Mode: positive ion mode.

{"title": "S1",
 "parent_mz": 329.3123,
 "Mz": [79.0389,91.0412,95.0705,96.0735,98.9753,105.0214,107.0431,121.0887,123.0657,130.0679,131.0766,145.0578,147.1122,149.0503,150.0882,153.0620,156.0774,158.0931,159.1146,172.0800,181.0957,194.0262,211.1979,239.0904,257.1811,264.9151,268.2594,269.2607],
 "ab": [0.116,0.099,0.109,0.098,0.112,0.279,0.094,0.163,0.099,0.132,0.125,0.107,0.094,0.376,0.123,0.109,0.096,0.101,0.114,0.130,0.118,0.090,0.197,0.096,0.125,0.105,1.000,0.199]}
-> Small ions: 79.0389 C2H7O3+. Retention 5.5 min.

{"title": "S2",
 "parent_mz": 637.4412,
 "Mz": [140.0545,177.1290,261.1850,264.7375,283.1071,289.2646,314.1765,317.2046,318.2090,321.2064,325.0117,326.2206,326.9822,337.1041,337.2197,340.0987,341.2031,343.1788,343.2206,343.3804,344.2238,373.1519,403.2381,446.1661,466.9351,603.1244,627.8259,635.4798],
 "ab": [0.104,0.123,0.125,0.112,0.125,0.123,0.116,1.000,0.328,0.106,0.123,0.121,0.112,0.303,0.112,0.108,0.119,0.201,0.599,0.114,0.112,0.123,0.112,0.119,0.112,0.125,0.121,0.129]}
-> Tentative formulas, best first: C35H61N2O8+ 0.08. Retention 6.5 min.

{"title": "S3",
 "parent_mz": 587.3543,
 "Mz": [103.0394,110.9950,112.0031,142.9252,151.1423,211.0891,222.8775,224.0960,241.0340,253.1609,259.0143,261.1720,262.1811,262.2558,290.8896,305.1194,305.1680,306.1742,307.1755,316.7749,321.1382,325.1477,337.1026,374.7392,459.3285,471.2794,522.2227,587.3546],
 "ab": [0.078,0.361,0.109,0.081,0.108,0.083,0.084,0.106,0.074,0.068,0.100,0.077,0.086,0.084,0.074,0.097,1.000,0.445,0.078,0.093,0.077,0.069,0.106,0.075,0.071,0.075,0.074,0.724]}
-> Small ions: 112.0031 C4H2NO3+, 103.0394 C4H7O3+. Retention 8.0 min.

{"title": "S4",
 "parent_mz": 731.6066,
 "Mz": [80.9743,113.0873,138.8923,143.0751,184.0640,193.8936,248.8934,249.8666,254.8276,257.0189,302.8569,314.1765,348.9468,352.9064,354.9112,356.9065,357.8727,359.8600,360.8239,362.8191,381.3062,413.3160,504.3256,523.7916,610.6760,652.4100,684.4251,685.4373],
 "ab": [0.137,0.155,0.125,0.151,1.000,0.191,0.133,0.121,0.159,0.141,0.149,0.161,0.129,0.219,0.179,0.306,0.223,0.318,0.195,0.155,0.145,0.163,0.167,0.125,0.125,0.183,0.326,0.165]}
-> Ion formula probably C41H84N2O6P+. Much of the strong signal is not assigned to this ion. Retention 8.4 min.

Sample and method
Source: Porites
Acquired on: maXis
Study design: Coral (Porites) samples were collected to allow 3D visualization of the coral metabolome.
This injection: material: coral tissue
Project: 3D Coral Metabolomics
